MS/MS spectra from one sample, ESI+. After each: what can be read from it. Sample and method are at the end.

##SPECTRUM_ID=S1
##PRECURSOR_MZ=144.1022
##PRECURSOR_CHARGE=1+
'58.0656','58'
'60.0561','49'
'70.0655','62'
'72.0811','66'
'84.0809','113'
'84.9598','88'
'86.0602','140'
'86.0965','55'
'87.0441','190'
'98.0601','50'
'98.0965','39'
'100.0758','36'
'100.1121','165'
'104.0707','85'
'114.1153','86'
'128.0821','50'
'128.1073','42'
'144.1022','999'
Best ion formula, uncertain: C7H14NO2+. RT = 16 s.
Fragment ions: 144.1022 C7H14NO2+ (precursor); 104.0707 C4H10NO2+; 100.1121 C6H14N+; 100.0758 C5H10NO+; 98.0965 C6H12N+; 98.0601 C5H8NO+; 87.0441 C4H7O2+; 86.0965 C5H12N+; 86.0602 C4H8NO+; 84.0809 C5H10N+; 72.0811 C4H10N+; 70.0655 C4H8N+; 58.0656 C3H8N+

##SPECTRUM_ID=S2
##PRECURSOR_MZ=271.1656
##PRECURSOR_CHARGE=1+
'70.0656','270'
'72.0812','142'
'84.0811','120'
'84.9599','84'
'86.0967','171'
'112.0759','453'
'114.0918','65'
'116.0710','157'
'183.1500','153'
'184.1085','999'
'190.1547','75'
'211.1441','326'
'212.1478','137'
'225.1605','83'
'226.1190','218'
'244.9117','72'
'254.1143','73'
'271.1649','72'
Best ion formula, uncertain: C13H23N2O4+. Another ion of the same compound would help confirm this. RT = 42 s.
Fragment ions: 271.1649 C13H23N2O4+ (precursor); 225.1605 C12H21N2O2+; 211.1441 C11H19N2O2+; 183.1500 C10H19N2O+; 116.0710 C5H10NO2+; 114.0918 C6H12NO+; 112.0759 C6H10NO+; 86.0967 C5H12N+; 84.0811 C5H10N+; 72.0812 C4H10N+; 70.0656 C4H8N+

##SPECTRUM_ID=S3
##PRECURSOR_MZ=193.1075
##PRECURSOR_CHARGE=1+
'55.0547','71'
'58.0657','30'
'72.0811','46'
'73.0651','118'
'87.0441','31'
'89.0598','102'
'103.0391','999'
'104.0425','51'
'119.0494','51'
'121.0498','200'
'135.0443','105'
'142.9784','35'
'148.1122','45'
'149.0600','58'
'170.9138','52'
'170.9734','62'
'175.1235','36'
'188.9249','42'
Likely formula C8H16O5 ([M+H]+, ion C8H17O5+). RT = 58 s.
Fragment ions: 121.0498 C4H9O4+; 103.0391 C4H7O3+; 89.0598 C4H9O2+; 73.0651 C4H9O+; 55.0547 C4H7+

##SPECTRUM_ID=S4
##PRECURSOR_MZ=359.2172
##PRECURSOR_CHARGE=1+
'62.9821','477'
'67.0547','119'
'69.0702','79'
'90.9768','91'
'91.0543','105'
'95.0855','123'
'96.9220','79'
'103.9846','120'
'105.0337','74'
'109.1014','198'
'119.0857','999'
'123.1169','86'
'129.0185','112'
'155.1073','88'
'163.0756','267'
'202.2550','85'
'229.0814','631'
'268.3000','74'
Best ion formula, uncertain: C17H31N2O6+. This spectrum alone may not be enough to confirm it. RT = 349 s.
Fragment ions: 229.0814 C9H13N2O5+; 163.0756 C10H11O2+; 155.1073 C9H15O2+; 129.0185 C5H5O4+; 123.1169 C9H15+; 119.0857 C9H11+; 109.1014 C8H13+; 105.0337 C7H5O+; 95.0855 C7H11+; 91.0543 C7H7+; 69.0702 C5H9+; 67.0547 C5H7+

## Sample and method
Organism or sample type: Mus musculus
MS platform: Q Exactive
Treatment: mono-colonized with Fusobacterium mortiforum
Material: feces
Project: Mono-Colonized GF Reporter Mice
Keywords: Germ-free, Mouse
